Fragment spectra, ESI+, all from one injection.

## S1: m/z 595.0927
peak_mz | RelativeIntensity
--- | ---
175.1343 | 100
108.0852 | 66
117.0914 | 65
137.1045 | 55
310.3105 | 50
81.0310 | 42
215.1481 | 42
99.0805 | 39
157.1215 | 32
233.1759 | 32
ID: Fragments with one fitting formula: 117.0914 C6H13O2+, 99.0805 C6H11O+. Observed at 9.4 min.

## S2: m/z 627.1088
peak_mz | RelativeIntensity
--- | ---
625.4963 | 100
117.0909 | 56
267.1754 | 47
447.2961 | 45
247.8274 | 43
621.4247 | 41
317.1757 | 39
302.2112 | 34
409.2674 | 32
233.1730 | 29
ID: Fragments with one fitting formula: 117.0909 C6H13O2+. Observed at 9.6 min.

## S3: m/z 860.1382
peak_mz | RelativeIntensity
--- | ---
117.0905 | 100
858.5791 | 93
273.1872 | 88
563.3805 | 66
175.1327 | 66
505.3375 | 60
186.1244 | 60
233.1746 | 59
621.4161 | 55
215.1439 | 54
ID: Fragments with one fitting formula: 117.0905 C6H13O2+. Observed at 9.2 min.

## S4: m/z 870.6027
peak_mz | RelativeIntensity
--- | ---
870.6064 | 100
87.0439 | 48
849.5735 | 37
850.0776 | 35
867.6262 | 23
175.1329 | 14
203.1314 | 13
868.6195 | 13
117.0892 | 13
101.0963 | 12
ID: Fragments with one fitting formula: 101.0963 C6H13O+, 87.0439 C4H7O2+. Observed at 9.4 min.

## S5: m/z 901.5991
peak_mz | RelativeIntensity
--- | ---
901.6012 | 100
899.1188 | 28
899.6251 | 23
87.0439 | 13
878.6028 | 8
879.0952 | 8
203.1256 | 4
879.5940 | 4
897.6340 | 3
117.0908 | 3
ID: Fragments with one fitting formula: 117.0908 C6H13O2+, 87.0439 C4H7O2+. Observed at 9.5 min.

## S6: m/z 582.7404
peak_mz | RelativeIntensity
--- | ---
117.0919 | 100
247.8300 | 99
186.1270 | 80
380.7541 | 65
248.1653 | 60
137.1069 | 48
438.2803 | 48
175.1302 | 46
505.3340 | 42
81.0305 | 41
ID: Fragments with one fitting formula: 137.1069 C8H13N2+. Observed at 9.1 min.

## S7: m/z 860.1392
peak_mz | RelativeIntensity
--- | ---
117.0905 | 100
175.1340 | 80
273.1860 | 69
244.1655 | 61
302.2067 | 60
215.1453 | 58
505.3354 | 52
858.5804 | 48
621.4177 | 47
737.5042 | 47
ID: Fragments with one fitting formula: 117.0905 C6H13O2+. Observed at 9.1 min.

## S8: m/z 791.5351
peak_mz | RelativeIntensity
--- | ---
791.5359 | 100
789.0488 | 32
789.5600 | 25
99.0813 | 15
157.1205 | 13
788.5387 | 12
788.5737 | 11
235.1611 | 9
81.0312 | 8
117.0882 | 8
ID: Not annotated. Observed at 9.5 min.

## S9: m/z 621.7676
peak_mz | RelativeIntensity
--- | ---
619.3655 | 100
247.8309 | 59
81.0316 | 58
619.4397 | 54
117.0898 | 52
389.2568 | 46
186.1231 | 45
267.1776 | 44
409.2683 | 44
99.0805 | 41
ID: Fragments with one fitting formula: 99.0805 C6H11O+. Observed at 9.6 min.

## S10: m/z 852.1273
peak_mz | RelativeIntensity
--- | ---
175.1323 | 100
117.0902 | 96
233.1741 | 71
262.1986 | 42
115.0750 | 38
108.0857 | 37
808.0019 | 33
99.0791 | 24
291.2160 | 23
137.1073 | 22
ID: Fragments with one fitting formula: 137.1073 C8H13N2+, 115.0750 C6H11O2+. Observed at 9.1 min.

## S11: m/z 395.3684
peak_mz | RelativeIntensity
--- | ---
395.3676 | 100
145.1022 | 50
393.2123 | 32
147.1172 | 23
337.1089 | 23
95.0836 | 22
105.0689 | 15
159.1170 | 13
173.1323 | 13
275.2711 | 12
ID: Composition C29H47+; not identified further. A better scan would help confirm this. Observed at 9.3 min.

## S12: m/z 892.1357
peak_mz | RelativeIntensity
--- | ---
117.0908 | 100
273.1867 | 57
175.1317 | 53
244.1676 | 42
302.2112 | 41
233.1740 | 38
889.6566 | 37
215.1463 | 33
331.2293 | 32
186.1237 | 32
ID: Fragments with one fitting formula: 117.0908 C6H13O2+. Observed at 9.3 min.

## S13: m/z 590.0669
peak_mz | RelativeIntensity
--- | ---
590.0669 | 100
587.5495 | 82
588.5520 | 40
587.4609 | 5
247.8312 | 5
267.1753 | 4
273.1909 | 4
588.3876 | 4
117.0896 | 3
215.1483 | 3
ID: Likely inorganic or metal-containing ion. A better scan would help confirm this. Observed at 9.1 min.

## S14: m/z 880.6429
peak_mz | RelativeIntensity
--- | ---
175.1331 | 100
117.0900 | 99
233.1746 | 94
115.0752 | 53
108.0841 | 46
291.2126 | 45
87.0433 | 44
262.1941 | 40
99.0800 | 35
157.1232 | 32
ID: Fragments with one fitting formula: 115.0752 C6H11O2+, 99.0800 C6H11O+. Observed at 9.4 min.

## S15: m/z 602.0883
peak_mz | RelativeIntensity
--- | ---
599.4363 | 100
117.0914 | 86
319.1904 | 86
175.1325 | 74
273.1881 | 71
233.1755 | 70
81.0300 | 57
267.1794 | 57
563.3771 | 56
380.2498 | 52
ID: Fragments with one fitting formula: 117.0914 C6H13O2+. Observed at 9.3 min.

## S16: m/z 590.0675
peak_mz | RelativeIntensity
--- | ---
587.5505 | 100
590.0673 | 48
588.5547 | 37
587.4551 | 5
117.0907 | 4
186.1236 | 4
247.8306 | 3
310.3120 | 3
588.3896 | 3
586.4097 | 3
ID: Likely inorganic or metal-containing ion. A better scan would help confirm this. Observed at 9.1 min.

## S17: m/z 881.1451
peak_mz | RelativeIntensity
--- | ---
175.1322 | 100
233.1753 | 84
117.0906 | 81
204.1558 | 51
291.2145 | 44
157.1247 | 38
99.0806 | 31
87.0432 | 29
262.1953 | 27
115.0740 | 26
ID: Fragments with one fitting formula: 117.0906 C6H13O2+, 99.0806 C6H11O+. Observed at 9.3 min.

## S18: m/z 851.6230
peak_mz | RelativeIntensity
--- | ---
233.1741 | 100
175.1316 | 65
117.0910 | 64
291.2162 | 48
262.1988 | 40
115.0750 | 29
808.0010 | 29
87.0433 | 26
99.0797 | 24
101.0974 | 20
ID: Fragments with one fitting formula: 117.0910 C6H13O2+, 115.0750 C6H11O2+, 87.0433 C4H7O2+. Observed at 9.1 min.

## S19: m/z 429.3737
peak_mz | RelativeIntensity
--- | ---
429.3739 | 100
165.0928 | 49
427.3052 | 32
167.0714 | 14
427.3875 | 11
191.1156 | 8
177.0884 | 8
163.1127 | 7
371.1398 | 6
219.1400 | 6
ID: Composition C29H49O2+; not identified further. A better scan would help confirm this. Observed at 9.2 min.

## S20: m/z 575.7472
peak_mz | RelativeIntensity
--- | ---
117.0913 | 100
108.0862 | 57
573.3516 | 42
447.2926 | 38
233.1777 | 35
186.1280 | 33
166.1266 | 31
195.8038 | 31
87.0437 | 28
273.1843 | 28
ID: Fragments with one fitting formula: 117.0913 C6H13O2+, 87.0437 C4H7O2+. Observed at 9.2 min.

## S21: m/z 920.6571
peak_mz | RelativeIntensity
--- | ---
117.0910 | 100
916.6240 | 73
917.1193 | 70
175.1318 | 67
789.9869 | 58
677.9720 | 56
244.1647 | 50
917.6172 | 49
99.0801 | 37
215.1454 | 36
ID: Fragments with one fitting formula: 117.0910 C6H13O2+, 99.0801 C6H11O+. Observed at 9.5 min.

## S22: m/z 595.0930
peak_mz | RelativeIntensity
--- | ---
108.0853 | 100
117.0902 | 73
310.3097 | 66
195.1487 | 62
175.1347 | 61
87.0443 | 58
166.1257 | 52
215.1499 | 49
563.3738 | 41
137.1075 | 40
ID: Fragments with one fitting formula: 137.1075 C8H13N2+, 87.0443 C4H7O2+. Observed at 9.4 min.

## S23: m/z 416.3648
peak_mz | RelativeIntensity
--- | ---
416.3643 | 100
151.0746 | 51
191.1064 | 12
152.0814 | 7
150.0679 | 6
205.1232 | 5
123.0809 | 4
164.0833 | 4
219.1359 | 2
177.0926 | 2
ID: Fragments with one fitting formula: 152.0814 C7H10N3O+. Candidate ion formulas, none certain: C24H51NO2P+, score 0.16. Observed at 9.4 min.

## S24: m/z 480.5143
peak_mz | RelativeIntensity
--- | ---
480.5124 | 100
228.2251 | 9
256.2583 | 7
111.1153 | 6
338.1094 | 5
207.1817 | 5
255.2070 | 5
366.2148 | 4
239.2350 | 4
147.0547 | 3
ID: Best ion formula, uncertain: C32H66NO+. A better scan would help confirm this. Observed at 9.5 min.

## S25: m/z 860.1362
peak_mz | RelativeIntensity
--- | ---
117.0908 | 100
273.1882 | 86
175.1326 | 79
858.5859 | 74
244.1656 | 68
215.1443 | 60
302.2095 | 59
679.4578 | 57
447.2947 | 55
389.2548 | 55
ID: Fragments with one fitting formula: 117.0908 C6H13O2+. Observed at 9.2 min.

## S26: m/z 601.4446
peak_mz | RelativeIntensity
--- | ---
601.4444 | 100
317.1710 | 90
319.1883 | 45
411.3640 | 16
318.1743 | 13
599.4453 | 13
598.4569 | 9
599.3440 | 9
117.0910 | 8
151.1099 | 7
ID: Best ion formula, uncertain: C37H61O6+. A better scan would help confirm this. Observed at 9.2 min.

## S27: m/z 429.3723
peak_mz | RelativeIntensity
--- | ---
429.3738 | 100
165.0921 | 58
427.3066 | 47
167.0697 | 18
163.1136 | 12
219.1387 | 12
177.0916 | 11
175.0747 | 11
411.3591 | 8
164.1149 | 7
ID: Best ion formula, uncertain: C29H49O2+. Observed at 9.2 min.

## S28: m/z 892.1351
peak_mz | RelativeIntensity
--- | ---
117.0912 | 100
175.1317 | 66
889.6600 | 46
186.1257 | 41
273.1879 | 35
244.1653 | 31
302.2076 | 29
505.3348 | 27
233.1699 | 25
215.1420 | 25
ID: Fragments with one fitting formula: 117.0912 C6H13O2+. Observed at 9.3 min.

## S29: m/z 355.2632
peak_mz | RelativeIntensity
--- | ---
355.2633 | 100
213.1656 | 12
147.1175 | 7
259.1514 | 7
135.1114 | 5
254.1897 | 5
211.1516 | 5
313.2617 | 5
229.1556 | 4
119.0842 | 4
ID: Best ion formula, uncertain: C24H35O2+. A better scan would help confirm this. Observed at 9.4 min.

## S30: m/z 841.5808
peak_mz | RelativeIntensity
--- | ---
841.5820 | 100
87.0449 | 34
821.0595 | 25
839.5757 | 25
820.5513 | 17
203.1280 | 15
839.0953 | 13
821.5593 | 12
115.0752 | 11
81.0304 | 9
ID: Fragments with one fitting formula: 115.0752 C6H11O2+. Observed at 9.2 min.

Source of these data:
Sample origin: Homo sapiens
Instrument: maXis
Material: feces
Study: Danone fermentation study
Tags: fecal, fermentation, fermented foods
